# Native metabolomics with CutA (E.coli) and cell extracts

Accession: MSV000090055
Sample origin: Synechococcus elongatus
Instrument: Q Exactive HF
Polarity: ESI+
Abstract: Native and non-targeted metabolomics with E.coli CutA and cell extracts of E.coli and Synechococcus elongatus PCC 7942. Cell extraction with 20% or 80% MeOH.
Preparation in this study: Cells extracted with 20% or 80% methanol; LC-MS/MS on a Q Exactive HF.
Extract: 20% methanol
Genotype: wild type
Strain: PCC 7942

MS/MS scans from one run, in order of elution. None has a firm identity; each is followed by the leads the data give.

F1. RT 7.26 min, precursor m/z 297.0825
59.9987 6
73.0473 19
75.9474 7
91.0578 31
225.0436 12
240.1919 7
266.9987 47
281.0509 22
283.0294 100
Probably not a sample metabolite as such: iron adduct ion, FeC10H25O4S+.

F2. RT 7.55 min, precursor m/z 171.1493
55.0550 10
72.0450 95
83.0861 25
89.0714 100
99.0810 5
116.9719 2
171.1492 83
Ion C9H19N2O+, likely [M+H]+ of C9H18N2O; structure open.
Chance of each structure for C9H18N2O [M+H]+: 3-Cyclohexyl-1,1-dimethylurea, CN(C)C(=O)NC1CCCCC1, p=28%; not listed, p=72%
Fragment ions: 55.0550 C4H7+; 72.0450 C3H6NO+; 83.0861 C6H11+; 89.0714 C3H9N2O+; 99.0810 C6H11O+; 171.1492 C9H19N2O+ (precursor)

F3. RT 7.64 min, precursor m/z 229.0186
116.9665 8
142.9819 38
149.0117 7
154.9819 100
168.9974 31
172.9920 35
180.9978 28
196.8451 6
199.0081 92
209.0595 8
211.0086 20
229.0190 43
Mass differences fit H2O to 211.0086, CH2O to 199.0081, C2H4O2 to 168.9974. Formula: undetermined. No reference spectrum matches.

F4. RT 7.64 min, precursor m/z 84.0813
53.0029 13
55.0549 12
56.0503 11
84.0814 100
Ion formula probably C5H10N+.
Chance of each structure for C5H9N [M+H]+: 2-methyl-1-azabicyclo[1.1.1]pentane, CC1C2CN1C2, p=10%; 1,2,3,6-Tetrahydropyridine, C1=CCNCC1, p=7%; 2-Methylbutyronitrile, CCC(C)C#N, p=5%; not listed, p=78%
Fragment ions: 55.0549 C4H7+; 56.0503 C3H6N+; 84.0814 C5H10N+ (precursor)

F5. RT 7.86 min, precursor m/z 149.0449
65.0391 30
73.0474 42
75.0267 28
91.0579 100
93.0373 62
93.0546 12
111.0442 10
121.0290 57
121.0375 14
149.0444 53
By mass alone: 111.0442 C6H7O2+, 93.0546 C3H9O3+. Formula: undetermined. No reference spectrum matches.

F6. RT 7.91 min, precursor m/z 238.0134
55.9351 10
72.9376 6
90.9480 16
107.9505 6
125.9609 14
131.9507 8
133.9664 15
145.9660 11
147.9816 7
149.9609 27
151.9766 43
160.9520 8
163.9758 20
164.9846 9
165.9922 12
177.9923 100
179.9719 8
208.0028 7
Likely inorganic or metal-containing ion.

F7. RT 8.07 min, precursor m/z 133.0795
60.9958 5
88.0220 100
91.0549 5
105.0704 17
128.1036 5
Tentatively Tetramethylthiourea, CN(C)C(=S)N(C)C (C5H12N2S, [M+H]+). Likely class: Thioureas.
Chance of each structure for C5H12N2S [M+H]+: Tetramethylthiourea, CN(C)C(=S)N(C)C, p=54%; not listed, p=46%
Fragment ions: 88.0220 C3H6NS+

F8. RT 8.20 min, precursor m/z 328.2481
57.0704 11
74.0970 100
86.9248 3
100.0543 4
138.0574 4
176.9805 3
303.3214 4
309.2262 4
Ion formula probably C18H34NO4+.
Fragment ions: 57.0704 C4H9+; 74.0970 C4H12N+

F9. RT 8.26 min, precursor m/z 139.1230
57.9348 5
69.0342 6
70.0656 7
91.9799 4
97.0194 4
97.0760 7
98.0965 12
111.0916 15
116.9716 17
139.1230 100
Ion formula probably C8H15N2+.
Fragment ions: 70.0656 C4H8N+; 97.0760 C5H9N2+; 98.0965 C6H12N+; 111.0916 C6H11N2+; 139.1230 C8H15N2+ (precursor)

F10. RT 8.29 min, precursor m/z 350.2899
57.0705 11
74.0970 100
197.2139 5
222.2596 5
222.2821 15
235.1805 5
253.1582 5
By mass alone: 74.0970 C4H12N+. Ranked ion formulas (unconfirmed): C18H40NO5+ 0.42. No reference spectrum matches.

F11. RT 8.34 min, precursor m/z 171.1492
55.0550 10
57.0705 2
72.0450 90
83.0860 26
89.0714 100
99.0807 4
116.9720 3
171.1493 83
Ion C9H19N2O+, likely [M+H]+ of C9H18N2O; structure open.
Chance of each structure for C9H18N2O [M+H]+: 3-Cyclohexyl-1,1-dimethylurea, CN(C)C(=O)NC1CCCCC1, p=28%; not listed, p=72%
Fragment ions: 55.0550 C4H7+; 72.0450 C3H6NO+; 83.0860 C6H11+; 89.0714 C3H9N2O+; 99.0807 C6H11O+; 171.1493 C9H19N2O+ (precursor)

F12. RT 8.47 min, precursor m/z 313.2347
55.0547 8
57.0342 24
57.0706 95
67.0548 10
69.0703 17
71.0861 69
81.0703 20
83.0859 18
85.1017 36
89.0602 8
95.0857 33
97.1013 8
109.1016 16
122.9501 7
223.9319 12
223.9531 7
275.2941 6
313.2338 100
By mass alone: 109.1016 C8H13+, 97.1013 C7H13+, 95.0857 C7H11+, 89.0602 C4H9O2+, 85.1017 C6H13+, 83.0859 C6H11+, 81.0703 C6H9+, 69.0703 C5H9+, 55.0547 C4H7+. Formula: undetermined. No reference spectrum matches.

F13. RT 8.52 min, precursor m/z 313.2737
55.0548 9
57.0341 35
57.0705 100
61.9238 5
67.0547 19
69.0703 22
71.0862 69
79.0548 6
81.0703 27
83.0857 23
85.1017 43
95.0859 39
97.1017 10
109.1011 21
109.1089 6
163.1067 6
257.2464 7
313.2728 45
Likely the lipid MG 16:0 (C19H38O4, [M+H-H2O]+).
Fragment ions: 55.0548 C4H7+; 57.0341 C3H5O+; 57.0705 C4H9+; 67.0547 C5H7+; 69.0703 C5H9+; 71.0862 C5H11+; 79.0548 C6H7+; 81.0703 C6H9+; 83.0857 C6H11+; 85.1017 C6H13+; 95.0859 C7H11+; 97.1017 C7H13+; 109.1011 C8H13+; 313.2728 C19H37O3+ (precursor)

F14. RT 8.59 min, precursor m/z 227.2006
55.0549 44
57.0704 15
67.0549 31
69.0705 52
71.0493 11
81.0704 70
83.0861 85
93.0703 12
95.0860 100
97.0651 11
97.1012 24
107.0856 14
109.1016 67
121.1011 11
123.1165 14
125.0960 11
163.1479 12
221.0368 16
Ion C14H27O2+, likely [M+H]+ of C14H26O2; structure open.
Chance of each structure for C14H26O2 [M+H]+: oxacyclopentadecan-8-one, O=C1CCCCCCCOCCCCCC1, p=6%; 14-hydroxytetradec-9-en-2-one, CC(=O)CCCCCCC=CCCCCO, p=5%; tetradeca-5,9-diene-1,14-diol, OCCCCC=CCCC=CCCCCO, p=4%; not listed, p=85%
Fragment ions: 55.0549 C4H7+; 57.0704 C4H9+; 67.0549 C5H7+; 69.0705 C5H9+; 71.0493 C4H7O+; 81.0704 C6H9+; 83.0861 C6H11+; 93.0703 C7H9+; 95.0860 C7H11+; 97.0651 C6H9O+; 97.1012 C7H13+; 107.0856 C8H11+; 109.1016 C8H13+; 121.1011 C9H13+; 123.1165 C9H15+; 125.0960 C8H13O+; 163.1479 C12H19+

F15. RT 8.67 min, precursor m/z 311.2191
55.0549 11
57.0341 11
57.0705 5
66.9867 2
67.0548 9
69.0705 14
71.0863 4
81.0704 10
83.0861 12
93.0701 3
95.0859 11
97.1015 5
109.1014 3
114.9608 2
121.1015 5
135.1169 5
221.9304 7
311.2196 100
By mass alone: 109.1014 C8H13+, 97.1015 C7H13+, 95.0859 C7H11+, 93.0701 C7H9+, 83.0861 C6H11+, 81.0704 C6H9+, 69.0705 C5H9+, 67.0548 C5H7+, 57.0341 C3H5O+. Formula: undetermined. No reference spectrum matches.

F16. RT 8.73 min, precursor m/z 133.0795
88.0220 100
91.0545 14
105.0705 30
Tentatively Tetramethylthiourea, CN(C)C(=S)N(C)C (C5H12N2S, [M+H]+). Likely class: Thioureas.
Chance of each structure for C5H12N2S [M+H]+: Tetramethylthiourea, CN(C)C(=S)N(C)C, p=54%; not listed, p=46%
Fragment ions: 88.0220 C3H6NS+

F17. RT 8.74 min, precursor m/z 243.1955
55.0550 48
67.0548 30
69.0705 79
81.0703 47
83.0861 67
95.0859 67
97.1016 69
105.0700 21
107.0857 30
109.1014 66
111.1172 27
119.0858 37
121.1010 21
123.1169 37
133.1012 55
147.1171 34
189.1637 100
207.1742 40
Ion C14H27O3+, likely [M+H]+ of C14H26O3; structure open.
Chance of each structure for C14H26O3 [M+H]+: 13-keto myristic acid, CC(=O)CCCCCCCCCCCC(=O)O, p=12%; not listed, p=88%
Fragment ions: 55.0550 C4H7+; 67.0548 C5H7+; 69.0705 C5H9+; 81.0703 C6H9+; 83.0861 C6H11+; 95.0859 C7H11+; 97.1016 C7H13+; 105.0700 C8H9+; 107.0857 C8H11+; 109.1014 C8H13+; 111.1172 C8H15+; 119.0858 C9H11+; 121.1010 C9H13+; 123.1169 C9H15+; 133.1012 C10H13+; 147.1171 C11H15+; 189.1637 C14H21+; 207.1742 C14H23O+

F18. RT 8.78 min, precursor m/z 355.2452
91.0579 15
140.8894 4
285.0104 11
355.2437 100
Likely siloxane background ion. A better scan would help confirm this.

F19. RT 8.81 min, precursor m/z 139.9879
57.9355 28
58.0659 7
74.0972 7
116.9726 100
Likely inorganic or metal-containing ion. A better scan would help confirm this.

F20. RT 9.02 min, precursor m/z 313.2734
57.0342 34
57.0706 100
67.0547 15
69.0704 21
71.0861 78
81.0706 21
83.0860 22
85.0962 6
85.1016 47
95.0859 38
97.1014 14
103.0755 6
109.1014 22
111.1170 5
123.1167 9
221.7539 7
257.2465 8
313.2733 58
Likely the lipid MG 16:0 (C19H38O4, [M+H-H2O]+).
Fragment ions: 57.0342 C3H5O+; 57.0706 C4H9+; 67.0547 C5H7+; 69.0704 C5H9+; 71.0861 C5H11+; 81.0706 C6H9+; 83.0860 C6H11+; 85.1016 C6H13+; 95.0859 C7H11+; 97.1014 C7H13+; 103.0755 C5H11O2+; 109.1014 C8H13+; 111.1170 C8H15+; 123.1167 C9H15+; 313.2733 C19H37O3+ (precursor)

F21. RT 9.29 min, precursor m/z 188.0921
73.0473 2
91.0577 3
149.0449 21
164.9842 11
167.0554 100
Likely siloxane background ion.

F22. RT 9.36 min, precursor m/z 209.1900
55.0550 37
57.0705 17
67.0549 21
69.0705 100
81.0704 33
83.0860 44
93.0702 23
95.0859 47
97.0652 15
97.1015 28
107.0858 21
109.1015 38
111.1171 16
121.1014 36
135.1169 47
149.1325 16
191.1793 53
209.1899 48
Ion C14H25O+, likely [M+H-H2O]+ of C14H26O2; structure open. Likely class: Fatty Acyls.
Fragment ions: 55.0550 C4H7+; 57.0705 C4H9+; 67.0549 C5H7+; 69.0705 C5H9+; 81.0704 C6H9+; 83.0860 C6H11+; 93.0702 C7H9+; 95.0859 C7H11+; 97.0652 C6H9O+; 97.1015 C7H13+; 107.0858 C8H11+; 109.1015 C8H13+; 111.1171 C8H15+; 121.1014 C9H13+; 135.1169 C10H15+; 149.1325 C11H17+; 191.1793 C14H23+; 209.1899 C14H25O+ (precursor)

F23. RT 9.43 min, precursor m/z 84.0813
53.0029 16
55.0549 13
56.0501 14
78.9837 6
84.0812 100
Ion formula probably C5H10N+.
Chance of each structure for C5H9N [M+H]+: 2-methyl-1-azabicyclo[1.1.1]pentane, CC1C2CN1C2, p=10%; 1,2,3,6-Tetrahydropyridine, C1=CCNCC1, p=7%; 2-Methylbutyronitrile, CCC(C)C#N, p=5%; not listed, p=78%
Fragment ions: 55.0549 C4H7+; 56.0501 C3H6N+; 84.0812 C5H10N+ (precursor)

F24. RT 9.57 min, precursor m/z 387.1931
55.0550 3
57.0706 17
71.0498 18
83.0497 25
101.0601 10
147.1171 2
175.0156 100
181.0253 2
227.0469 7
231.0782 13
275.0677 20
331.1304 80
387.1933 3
Ion formula probably C21H27N2O5+.

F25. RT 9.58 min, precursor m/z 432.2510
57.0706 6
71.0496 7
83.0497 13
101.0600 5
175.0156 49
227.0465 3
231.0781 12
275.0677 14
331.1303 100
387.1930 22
Mass differences fit C2H7N to 387.1930. By mass alone: 83.0497 C5H7O+, 71.0496 C4H7O+. Ranked ion formulas (unconfirmed): C21H39NO6P+ 0.49. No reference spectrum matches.
